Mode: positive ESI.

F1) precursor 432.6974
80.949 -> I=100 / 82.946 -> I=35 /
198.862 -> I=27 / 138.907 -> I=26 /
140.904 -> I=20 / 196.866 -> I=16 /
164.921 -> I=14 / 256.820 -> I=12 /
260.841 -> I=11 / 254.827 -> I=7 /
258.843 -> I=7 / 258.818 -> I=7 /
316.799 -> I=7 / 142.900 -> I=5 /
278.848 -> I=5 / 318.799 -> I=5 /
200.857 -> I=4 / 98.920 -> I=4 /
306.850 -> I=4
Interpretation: Reads as inorganic or metal-containing ion. Retention time: 16 s.

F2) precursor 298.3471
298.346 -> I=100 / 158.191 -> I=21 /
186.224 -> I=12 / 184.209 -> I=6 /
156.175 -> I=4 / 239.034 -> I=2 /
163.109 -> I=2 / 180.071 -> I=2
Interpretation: Fragments with one fitting formula: 158.191 C10H24N+, 156.175 C10H22N+. No formula scored well. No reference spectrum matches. Retention time: 421 s.

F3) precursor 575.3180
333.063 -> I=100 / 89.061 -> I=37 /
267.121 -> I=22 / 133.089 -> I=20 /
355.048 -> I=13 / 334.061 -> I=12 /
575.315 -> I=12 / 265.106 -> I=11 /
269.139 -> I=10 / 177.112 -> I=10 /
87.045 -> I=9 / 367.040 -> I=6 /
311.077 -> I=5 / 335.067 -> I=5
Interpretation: Fragments with one fitting formula: 89.061 C4H9O2+, 87.045 C4H7O2+. Often a marker: 89.061 (polyethylene glycol unit); isomers are possible. No formula scored well. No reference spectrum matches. Retention time: 235 s.

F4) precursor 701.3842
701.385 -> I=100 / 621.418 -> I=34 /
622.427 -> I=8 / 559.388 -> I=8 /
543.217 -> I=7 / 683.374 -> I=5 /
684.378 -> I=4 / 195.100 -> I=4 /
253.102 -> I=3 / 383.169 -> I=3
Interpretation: Precursor loses H2O to 683.374, HPO3 to 621.418. No formula scored well. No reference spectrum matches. Retention time: 355 s.

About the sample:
Source given for the study: fish gut microbiome
MS platform: maXis
Material: gut microbiome culture with seaweed
Method: maXis LC-MS/MS
Project: Seaweed Digestion Cultures
Tags: fish, seaweed, metabolomics
